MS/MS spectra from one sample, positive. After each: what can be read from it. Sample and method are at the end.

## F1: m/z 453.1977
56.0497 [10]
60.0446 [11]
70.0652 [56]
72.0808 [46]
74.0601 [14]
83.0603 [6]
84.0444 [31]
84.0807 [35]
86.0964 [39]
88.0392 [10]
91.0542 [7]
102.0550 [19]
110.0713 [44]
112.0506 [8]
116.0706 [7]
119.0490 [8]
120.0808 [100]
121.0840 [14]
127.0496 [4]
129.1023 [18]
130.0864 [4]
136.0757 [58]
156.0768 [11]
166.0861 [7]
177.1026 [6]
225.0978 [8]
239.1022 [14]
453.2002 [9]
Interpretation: Formula candidates: C20H29N4O8+ (score 0.75, explains 100%). The first would be C20H28N4O8 as [M+H]+. Assuming C20H29N4O8+: fragment formulas: 239.1022 C11H15N2O4+, 177.1026 C10H13N2O+, 166.0861 C9H12NO2+, 156.0768 C6H10N3O2+, 136.0757 C8H10NO+, 129.1023 C6H13N2O+, 120.0808 C8H10N+, 119.0490 C8H7O+, 116.0706 C5H10NO2+, 112.0506 C4H6N3O+, 110.0713 C5H8N3+, 102.0550 C4H8NO2+, 91.0542 C7H7+, 88.0392 C3H6NO2+, 86.0964 C5H12N+, 84.0807 C5H10N+, 84.0444 C4H6NO+, 83.0603 C4H7N2+, 74.0601 C3H8NO+, 72.0808 C4H10N+, 70.0652 C4H8N+, 60.0446 C2H6NO+, 56.0497 C3H6N+. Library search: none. tR 91 s.

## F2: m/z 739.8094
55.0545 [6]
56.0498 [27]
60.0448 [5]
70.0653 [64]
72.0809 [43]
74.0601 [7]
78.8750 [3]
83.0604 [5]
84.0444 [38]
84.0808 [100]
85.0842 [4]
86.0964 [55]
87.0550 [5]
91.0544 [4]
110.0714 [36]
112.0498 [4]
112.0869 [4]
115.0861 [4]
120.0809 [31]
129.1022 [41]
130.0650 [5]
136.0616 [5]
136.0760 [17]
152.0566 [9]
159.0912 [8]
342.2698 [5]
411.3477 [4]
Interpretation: By mass alone: 159.0912 C10H11N2+, 136.0760 C8H10NO+, 136.0616 C5H6N5+, 130.0650 C9H8N+, 129.1022 C6H13N2O+, 120.0809 C8H10N+, 110.0714 C5H8N3+, 86.0964 C5H12N+, 84.0808 C5H10N+, 84.0444 C4H6NO+, 74.0601 C3H8NO+, 72.0809 C4H10N+, 70.0653 C4H8N+, 56.0498 C3H6N+, 55.0545 C4H7+. Possible markers: 136.0760 (tyrosine immonium), 120.0809 (phenylalanine immonium), 110.0714 (histidine immonium). No confident formula. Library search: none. tR 375 s.

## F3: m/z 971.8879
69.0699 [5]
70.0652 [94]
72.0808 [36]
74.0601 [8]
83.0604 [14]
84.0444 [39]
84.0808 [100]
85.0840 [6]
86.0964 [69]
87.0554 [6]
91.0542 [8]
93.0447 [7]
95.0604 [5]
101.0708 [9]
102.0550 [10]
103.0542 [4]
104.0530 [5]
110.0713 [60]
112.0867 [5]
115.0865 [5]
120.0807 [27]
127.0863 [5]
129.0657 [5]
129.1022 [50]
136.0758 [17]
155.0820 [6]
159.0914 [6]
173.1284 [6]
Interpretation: By mass alone: 173.1284 C8H17N2O2+, 159.0914 C10H11N2+, 155.0820 C7H11N2O2+, 136.0758 C8H10NO+, 129.1022 C6H13N2O+, 120.0807 C8H10N+, 110.0713 C5H8N3+, 102.0550 C4H8NO2+, 101.0708 C4H9N2O+, 95.0604 C5H7N2+, 93.0447 C5H5N2+, 91.0542 C7H7+, 87.0554 C3H7N2O+, 86.0964 C5H12N+, 84.0808 C5H10N+, 84.0444 C4H6NO+, 83.0604 C4H7N2+, 74.0601 C3H8NO+, 72.0808 C4H10N+, 70.0652 C4H8N+. Possible markers: 136.0758 (tyrosine immonium), 120.0807 (phenylalanine immonium), 110.0713 (histidine immonium). No confident formula. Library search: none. tR 367 s.

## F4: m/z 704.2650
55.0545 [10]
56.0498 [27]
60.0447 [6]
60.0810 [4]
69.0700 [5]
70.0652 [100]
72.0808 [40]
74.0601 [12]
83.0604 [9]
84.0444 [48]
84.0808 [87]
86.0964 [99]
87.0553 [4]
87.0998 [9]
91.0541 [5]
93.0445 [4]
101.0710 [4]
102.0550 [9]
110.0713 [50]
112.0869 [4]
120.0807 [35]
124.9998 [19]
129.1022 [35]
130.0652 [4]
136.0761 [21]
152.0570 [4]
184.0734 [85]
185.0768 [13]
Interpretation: By mass alone: 136.0761 C8H10NO+, 129.1022 C6H13N2O+, 120.0807 C8H10N+, 110.0713 C5H8N3+, 102.0550 C4H8NO2+, 91.0541 C7H7+, 86.0964 C5H12N+, 84.0808 C5H10N+, 84.0444 C4H6NO+, 83.0604 C4H7N2+, 74.0601 C3H8NO+, 72.0808 C4H10N+, 70.0652 C4H8N+, 69.0700 C5H9+, 60.0447 C2H6NO+, 56.0498 C3H6N+, 55.0545 C4H7+. Possible markers: 136.0761 (tyrosine immonium), 120.0807 (phenylalanine immonium), 110.0713 (histidine immonium). No confident formula. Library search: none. tR 361 s.

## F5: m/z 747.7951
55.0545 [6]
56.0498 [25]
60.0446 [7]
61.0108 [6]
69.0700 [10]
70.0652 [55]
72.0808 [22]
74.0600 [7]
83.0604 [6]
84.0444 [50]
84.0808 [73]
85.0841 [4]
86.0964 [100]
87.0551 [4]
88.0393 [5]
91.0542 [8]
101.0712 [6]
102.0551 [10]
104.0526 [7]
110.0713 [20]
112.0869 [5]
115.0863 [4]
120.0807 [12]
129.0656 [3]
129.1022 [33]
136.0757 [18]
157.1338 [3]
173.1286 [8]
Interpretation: By mass alone: 173.1286 C8H17N2O2+, 136.0757 C8H10NO+, 129.1022 C6H13N2O+, 120.0807 C8H10N+, 112.0869 C5H10N3+, 110.0713 C5H8N3+, 102.0551 C4H8NO2+, 101.0712 C4H9N2O+, 91.0542 C7H7+, 88.0393 C3H6NO2+, 86.0964 C5H12N+, 84.0808 C5H10N+, 84.0444 C4H6NO+, 83.0604 C4H7N2+, 74.0600 C3H8NO+, 72.0808 C4H10N+, 70.0652 C4H8N+, 69.0700 C5H9+, 60.0446 C2H6NO+, 56.0498 C3H6N+, 55.0545 C4H7+. Possible markers: 136.0757 (tyrosine immonium), 110.0713 (histidine immonium), 86.0964 (leucine or isoleucine immonium). No confident formula. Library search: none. tR 359 s.

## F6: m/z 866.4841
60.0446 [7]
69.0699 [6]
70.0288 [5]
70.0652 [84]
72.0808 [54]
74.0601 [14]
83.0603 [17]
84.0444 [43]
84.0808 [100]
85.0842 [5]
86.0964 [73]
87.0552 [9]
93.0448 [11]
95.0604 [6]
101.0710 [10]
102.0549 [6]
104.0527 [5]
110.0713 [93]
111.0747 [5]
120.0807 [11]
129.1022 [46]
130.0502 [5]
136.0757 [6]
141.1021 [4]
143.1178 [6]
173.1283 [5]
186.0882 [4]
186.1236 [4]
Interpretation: By mass alone: 143.1178 C7H15N2O+, 136.0757 C8H10NO+, 129.1022 C6H13N2O+, 120.0807 C8H10N+, 110.0713 C5H8N3+, 102.0549 C4H8NO2+, 101.0710 C4H9N2O+, 95.0604 C5H7N2+, 93.0448 C5H5N2+, 87.0552 C3H7N2O+, 86.0964 C5H12N+, 84.0808 C5H10N+, 84.0444 C4H6NO+, 83.0603 C4H7N2+, 74.0601 C3H8NO+, 72.0808 C4H10N+, 70.0652 C4H8N+, 69.0699 C5H9+, 60.0446 C2H6NO+. Possible markers: 110.0713 (histidine immonium), 86.0964 (leucine or isoleucine immonium), 84.0808 (lysine or pipecolate immonium). No confident formula. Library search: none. tR 372 s.

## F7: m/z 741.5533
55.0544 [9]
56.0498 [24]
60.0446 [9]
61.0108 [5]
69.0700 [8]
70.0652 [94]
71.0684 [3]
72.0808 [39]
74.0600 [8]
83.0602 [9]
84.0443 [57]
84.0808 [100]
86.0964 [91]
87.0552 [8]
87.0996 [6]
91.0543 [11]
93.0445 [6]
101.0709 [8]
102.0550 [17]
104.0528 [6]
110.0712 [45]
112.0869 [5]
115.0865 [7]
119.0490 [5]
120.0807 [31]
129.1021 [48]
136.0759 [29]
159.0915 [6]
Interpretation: Formula candidates: C41H78N2O7P+ (score 0.51, explains 93%). The first would be C41H77N2O7P as [M+H]+. Assuming C41H78N2O7P+: fragment formulas: 159.0915 C10H11N2+, 136.0759 C8H10NO+, 129.1021 C6H13N2O+, 120.0807 C8H10N+, 119.0490 C8H7O+, 115.0865 C5H11N2O+, 102.0550 C4H8NO2+, 101.0709 C4H9N2O+, 93.0445 C5H5N2+, 91.0543 C7H7+, 87.0552 C3H7N2O+, 86.0964 C5H12N+, 84.0808 C5H10N+, 84.0443 C4H6NO+, 83.0602 C4H7N2+, 74.0600 C3H8NO+, 72.0808 C4H10N+, 70.0652 C4H8N+, 69.0700 C5H9+, 60.0446 C2H6NO+, 56.0498 C3H6N+, 55.0544 C4H7+. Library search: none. tR 362 s.

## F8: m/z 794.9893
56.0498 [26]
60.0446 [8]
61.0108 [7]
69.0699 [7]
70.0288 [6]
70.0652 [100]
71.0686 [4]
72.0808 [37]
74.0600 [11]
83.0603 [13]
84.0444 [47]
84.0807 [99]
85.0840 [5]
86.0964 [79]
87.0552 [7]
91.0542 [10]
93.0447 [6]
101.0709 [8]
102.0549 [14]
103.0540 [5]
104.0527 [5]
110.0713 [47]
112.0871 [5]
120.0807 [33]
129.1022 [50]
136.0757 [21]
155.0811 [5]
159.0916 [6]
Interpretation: By mass alone: 159.0916 C10H11N2+, 155.0811 C7H11N2O2+, 136.0757 C8H10NO+, 129.1022 C6H13N2O+, 120.0807 C8H10N+, 110.0713 C5H8N3+, 103.0540 C8H7+, 102.0549 C4H8NO2+, 101.0709 C4H9N2O+, 93.0447 C5H5N2+, 91.0542 C7H7+, 87.0552 C3H7N2O+, 86.0964 C5H12N+, 84.0807 C5H10N+, 84.0444 C4H6NO+, 83.0603 C4H7N2+, 74.0600 C3H8NO+, 72.0808 C4H10N+, 70.0652 C4H8N+, 70.0288 C3H4NO+, 69.0699 C5H9+, 60.0446 C2H6NO+, 56.0498 C3H6N+. Possible markers: 136.0757 (tyrosine immonium), 120.0807 (phenylalanine immonium), 110.0713 (histidine immonium). No confident formula. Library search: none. tR 364 s.

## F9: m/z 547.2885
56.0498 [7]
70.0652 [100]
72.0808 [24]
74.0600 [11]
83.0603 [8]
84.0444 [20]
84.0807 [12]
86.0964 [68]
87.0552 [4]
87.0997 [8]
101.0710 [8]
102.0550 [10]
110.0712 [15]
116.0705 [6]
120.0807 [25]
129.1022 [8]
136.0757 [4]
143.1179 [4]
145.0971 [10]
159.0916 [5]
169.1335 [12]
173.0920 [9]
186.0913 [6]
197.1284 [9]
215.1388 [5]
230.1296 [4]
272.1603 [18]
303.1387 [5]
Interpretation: Best ion formula, uncertain: C26H39N6O7+. (p = 0.59). tR 137 s.
Ranked candidates for C26H38N6O7 [M+H]+: CC(NC(=O)C1CCCN1C(=O)C(NC(=O)C(CC(N)=O)NC(=O)C(N)Cc1ccccc1)C(C)C)C(=O)O (in silico) 0.12; none of these 0.88
Fragment ions: 56.0498 C3H6N+; 70.0652 C4H8N+; 72.0808 C4H10N+; 74.0600 C3H8NO+; 83.0603 C4H7N2+; 84.0444 C4H6NO+; 84.0807 C5H10N+; 86.0964 C5H12N+; 101.0710 C4H9N2O+; 102.0550 C4H8NO2+; 110.0712 C5H8N3+; 116.0705 C5H10NO2+; 120.0807 C8H10N+; 129.1022 C6H13N2O+; 143.1179 C7H15N2O+; 145.0971 C6H13N2O2+; 159.0916 C10H11N2+; 169.1335 C9H17N2O+; 173.0920 C7H13N2O3+; 186.0913 C12H12NO+; 197.1284 C10H17N2O2+; 215.1388 C10H19N2O3+; 272.1603 C12H22N3O4+

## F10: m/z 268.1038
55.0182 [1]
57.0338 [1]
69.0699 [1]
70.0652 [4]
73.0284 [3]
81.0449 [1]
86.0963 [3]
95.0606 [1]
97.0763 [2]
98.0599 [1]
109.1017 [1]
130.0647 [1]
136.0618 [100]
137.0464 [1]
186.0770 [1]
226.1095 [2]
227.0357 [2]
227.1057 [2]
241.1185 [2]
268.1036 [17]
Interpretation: [M+H]+ of C10H13N5O4; a weak lead is Adenosine, Nc1ncnc2c1ncn2C1OC(CO)C(O)C1O or something close to it. (p = 0.59). tR 294 s.
Ranked candidates for C10H13N5O4 [M+H]+: Adenosine, Nc1ncnc2c1ncn2C1OC(CO)C(O)C1O 0.30; none of these 0.70
Fragment ions: 136.0618 C5H6N5+; 268.1036 C10H14N5O4+ (precursor)

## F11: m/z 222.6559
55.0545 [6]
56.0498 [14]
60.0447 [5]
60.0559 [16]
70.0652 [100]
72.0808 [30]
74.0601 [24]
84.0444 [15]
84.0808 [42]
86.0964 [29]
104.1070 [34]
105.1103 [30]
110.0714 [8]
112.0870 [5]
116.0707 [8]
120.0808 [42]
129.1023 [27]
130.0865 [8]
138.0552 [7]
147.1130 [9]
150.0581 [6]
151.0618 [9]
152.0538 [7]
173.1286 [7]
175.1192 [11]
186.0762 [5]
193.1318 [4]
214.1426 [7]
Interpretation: No confident formula. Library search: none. tR 25 s.

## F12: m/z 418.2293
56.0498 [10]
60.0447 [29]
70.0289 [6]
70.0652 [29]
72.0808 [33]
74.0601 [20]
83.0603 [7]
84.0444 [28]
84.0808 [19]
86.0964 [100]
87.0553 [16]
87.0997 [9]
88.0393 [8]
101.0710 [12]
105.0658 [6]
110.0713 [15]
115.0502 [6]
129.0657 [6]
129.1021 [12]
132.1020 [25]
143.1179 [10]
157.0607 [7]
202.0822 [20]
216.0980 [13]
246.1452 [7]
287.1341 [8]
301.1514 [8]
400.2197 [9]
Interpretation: C17H32N5O7+; most likely C17H31N5O7 as [M+H]+. No structure assigned. (p = 0.71). tR 98 s.
Fragment ions: 56.0498 C3H6N+; 60.0447 C2H6NO+; 70.0289 C3H4NO+; 70.0652 C4H8N+; 72.0808 C4H10N+; 74.0601 C3H8NO+; 83.0603 C4H7N2+; 84.0444 C4H6NO+; 84.0808 C5H10N+; 86.0964 C5H12N+; 87.0553 C3H7N2O+; 88.0393 C3H6NO2+; 101.0710 C4H9N2O+; 105.0658 C3H9N2O2+; 110.0713 C5H8N3+; 115.0502 C4H7N2O2+; 129.0657 C5H9N2O2+; 129.1021 C6H13N2O+; 132.1020 C6H14NO2+; 143.1179 C7H15N2O+; 157.0607 C6H9N2O3+; 202.0822 C7H12N3O4+; 216.0980 C8H14N3O4+; 246.1452 C10H20N3O4+; 287.1341 C11H19N4O5+; 301.1514 C12H21N4O5+; 400.2197 C17H30N5O6+

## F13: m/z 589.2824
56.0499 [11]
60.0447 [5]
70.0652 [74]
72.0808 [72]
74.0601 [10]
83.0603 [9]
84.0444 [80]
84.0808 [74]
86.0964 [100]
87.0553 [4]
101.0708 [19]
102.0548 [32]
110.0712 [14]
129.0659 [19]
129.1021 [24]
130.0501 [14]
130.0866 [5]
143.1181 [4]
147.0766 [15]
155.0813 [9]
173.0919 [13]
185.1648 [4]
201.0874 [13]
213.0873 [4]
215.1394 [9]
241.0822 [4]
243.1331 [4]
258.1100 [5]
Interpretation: Best ion formula, uncertain: C24H41N6O11+. This spectrum alone may not be enough to confirm it. (p = 0.56). tR 108 s.
Fragment ions: 56.0499 C3H6N+; 60.0447 C2H6NO+; 70.0652 C4H8N+; 72.0808 C4H10N+; 74.0601 C3H8NO+; 83.0603 C4H7N2+; 84.0444 C4H6NO+; 84.0808 C5H10N+; 86.0964 C5H12N+; 87.0553 C3H7N2O+; 101.0708 C4H9N2O+; 102.0548 C4H8NO2+; 110.0712 C5H8N3+; 129.0659 C5H9N2O2+; 129.1021 C6H13N2O+; 130.0501 C5H8NO3+; 130.0866 C6H12NO2+; 147.0766 C5H11N2O3+; 155.0813 C7H11N2O2+; 173.0919 C7H13N2O3+; 185.1648 C10H21N2O+; 215.1394 C10H19N2O3+; 243.1331 C11H19N2O4+

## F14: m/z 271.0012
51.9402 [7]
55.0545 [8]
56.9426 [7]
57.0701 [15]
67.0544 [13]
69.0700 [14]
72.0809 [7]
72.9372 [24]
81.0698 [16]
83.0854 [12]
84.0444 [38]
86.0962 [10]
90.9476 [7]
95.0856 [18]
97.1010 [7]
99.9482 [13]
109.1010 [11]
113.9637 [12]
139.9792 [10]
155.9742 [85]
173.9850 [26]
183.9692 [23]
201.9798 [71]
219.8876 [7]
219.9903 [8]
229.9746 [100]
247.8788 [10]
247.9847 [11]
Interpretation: Reads as inorganic or metal-containing ion. (p = 0.80). tR 395 s.

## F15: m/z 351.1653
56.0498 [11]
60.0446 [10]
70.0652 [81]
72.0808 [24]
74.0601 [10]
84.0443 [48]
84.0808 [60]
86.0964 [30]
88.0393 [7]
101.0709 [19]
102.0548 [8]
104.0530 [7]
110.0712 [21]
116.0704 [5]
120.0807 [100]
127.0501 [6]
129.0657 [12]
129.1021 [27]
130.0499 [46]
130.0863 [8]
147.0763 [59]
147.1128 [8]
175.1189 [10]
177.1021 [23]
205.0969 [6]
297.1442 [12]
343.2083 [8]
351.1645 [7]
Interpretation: Best ion formula, uncertain: C16H23N4O5+. (p = 0.58). tR 45 s.
Ranked candidates for C16H22N4O5 [M+H]+: Gly-Phe-Gln, NCC(=O)NC(Cc1ccccc1)C(=O)NC(CCC(N)=O)C(=O)O 0.18; none of these 0.82
Fragment ions: 56.0498 C3H6N+; 60.0446 C2H6NO+; 70.0652 C4H8N+; 72.0808 C4H10N+; 74.0601 C3H8NO+; 84.0443 C4H6NO+; 84.0808 C5H10N+; 86.0964 C5H12N+; 88.0393 C3H6NO2+; 101.0709 C4H9N2O+; 102.0548 C4H8NO2+; 110.0712 C5H8N3+; 116.0704 C5H10NO2+; 120.0807 C8H10N+; 127.0501 C5H7N2O2+; 129.0657 C5H9N2O2+; 129.1021 C6H13N2O+; 130.0499 C5H8NO3+; 130.0863 C6H12NO2+; 147.0763 C5H11N2O3+; 147.1128 C6H15N2O2+; 175.1189 C6H15N4O2+; 177.1021 C10H13N2O+; 205.0969 C11H13N2O2+; 297.1442 C14H21N2O5+; 351.1645 C16H23N4O5+ (precursor)

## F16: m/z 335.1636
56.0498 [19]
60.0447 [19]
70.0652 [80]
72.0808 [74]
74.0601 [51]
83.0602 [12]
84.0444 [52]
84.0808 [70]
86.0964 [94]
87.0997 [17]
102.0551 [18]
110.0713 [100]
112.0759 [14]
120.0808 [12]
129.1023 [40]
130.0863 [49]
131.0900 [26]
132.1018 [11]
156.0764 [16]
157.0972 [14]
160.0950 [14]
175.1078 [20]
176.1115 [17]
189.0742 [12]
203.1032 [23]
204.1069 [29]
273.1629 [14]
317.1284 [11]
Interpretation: By mass alone: 157.0972 C7H13N2O2+, 132.1018 C6H14NO2+, 130.0863 C6H12NO2+, 129.1023 C6H13N2O+, 120.0808 C8H10N+, 112.0759 C6H10NO+, 110.0713 C5H8N3+, 102.0551 C4H8NO2+, 86.0964 C5H12N+, 84.0808 C5H10N+, 84.0444 C4H6NO+, 83.0602 C4H7N2+, 74.0601 C3H8NO+, 72.0808 C4H10N+, 70.0652 C4H8N+, 60.0447 C2H6NO+, 56.0498 C3H6N+. Possible markers: 110.0713 (histidine immonium), 86.0964 (leucine or isoleucine immonium), 84.0808 (lysine or pipecolate immonium). No confident formula. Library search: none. tR 111 s.

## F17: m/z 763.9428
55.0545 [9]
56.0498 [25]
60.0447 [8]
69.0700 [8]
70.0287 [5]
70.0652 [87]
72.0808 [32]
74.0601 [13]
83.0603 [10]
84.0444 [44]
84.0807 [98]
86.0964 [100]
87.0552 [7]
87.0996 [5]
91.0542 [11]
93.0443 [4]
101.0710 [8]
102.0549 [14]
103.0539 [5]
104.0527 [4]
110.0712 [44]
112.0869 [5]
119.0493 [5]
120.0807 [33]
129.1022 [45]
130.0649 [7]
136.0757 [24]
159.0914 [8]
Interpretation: By mass alone: 159.0914 C10H11N2+, 136.0757 C8H10NO+, 130.0649 C9H8N+, 129.1022 C6H13N2O+, 120.0807 C8H10N+, 112.0869 C5H10N3+, 110.0712 C5H8N3+, 102.0549 C4H8NO2+, 101.0710 C4H9N2O+, 91.0542 C7H7+, 87.0552 C3H7N2O+, 86.0964 C5H12N+, 84.0807 C5H10N+, 84.0444 C4H6NO+, 83.0603 C4H7N2+, 74.0601 C3H8NO+, 72.0808 C4H10N+, 70.0652 C4H8N+, 70.0287 C3H4NO+, 69.0700 C5H9+, 60.0447 C2H6NO+, 56.0498 C3H6N+, 55.0545 C4H7+. Possible markers: 136.0757 (tyrosine immonium), 120.0807 (phenylalanine immonium), 110.0712 (histidine immonium). No confident formula. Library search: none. tR 359 s.

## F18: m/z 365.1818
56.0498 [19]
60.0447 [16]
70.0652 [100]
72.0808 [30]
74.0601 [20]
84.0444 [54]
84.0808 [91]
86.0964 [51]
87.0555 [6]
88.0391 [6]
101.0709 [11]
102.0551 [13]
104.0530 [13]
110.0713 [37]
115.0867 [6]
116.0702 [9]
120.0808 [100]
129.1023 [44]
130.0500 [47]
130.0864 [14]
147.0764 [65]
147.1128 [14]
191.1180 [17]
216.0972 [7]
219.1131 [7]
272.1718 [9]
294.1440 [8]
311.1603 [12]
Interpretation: By mass alone: 147.1128 C6H15N2O2+, 147.0764 C5H11N2O3+, 130.0864 C6H12NO2+, 130.0500 C5H8NO3+, 129.1023 C6H13N2O+, 120.0808 C8H10N+, 116.0702 C5H10NO2+, 115.0867 C5H11N2O+, 110.0713 C5H8N3+, 102.0551 C4H8NO2+, 101.0709 C4H9N2O+, 88.0391 C3H6NO2+, 87.0555 C3H7N2O+, 86.0964 C5H12N+, 84.0808 C5H10N+, 84.0444 C4H6NO+, 74.0601 C3H8NO+, 72.0808 C4H10N+, 70.0652 C4H8N+, 60.0447 C2H6NO+, 56.0498 C3H6N+. Possible markers: 120.0808 (phenylalanine immonium), 110.0713 (histidine immonium), 86.0964 (leucine or isoleucine immonium). Formula candidates: C17H25N4O5+ (score 0.48, explains 97%). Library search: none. tR 48 s.

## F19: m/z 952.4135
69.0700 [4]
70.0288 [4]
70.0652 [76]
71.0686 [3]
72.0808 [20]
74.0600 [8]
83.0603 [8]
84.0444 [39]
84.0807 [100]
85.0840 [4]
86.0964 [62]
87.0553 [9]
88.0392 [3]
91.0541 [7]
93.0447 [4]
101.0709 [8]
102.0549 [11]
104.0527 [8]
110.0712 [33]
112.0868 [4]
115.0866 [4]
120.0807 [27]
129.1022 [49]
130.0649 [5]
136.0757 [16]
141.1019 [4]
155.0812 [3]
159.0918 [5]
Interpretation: By mass alone: 136.0757 C8H10NO+, 129.1022 C6H13N2O+, 120.0807 C8H10N+, 110.0712 C5H8N3+, 102.0549 C4H8NO2+, 101.0709 C4H9N2O+, 91.0541 C7H7+, 87.0553 C3H7N2O+, 86.0964 C5H12N+, 84.0807 C5H10N+, 84.0444 C4H6NO+, 83.0603 C4H7N2+, 74.0600 C3H8NO+, 72.0808 C4H10N+, 70.0652 C4H8N+. Possible markers: 136.0757 (tyrosine immonium), 120.0807 (phenylalanine immonium), 110.0712 (histidine immonium). No confident formula. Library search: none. tR 364 s.

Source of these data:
Organism: Mus musculus
Acquired on: Q Exactive
Material: small intestine tissue
Setting: duodenum
Time: 12 days post infection
Distance from anus: 50 cm
Treatment: Trypanosoma cruzi infection
Health: Chagas disease
Method: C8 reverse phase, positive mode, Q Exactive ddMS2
Project: Mice GIMap Small-Intestine Positive
Repository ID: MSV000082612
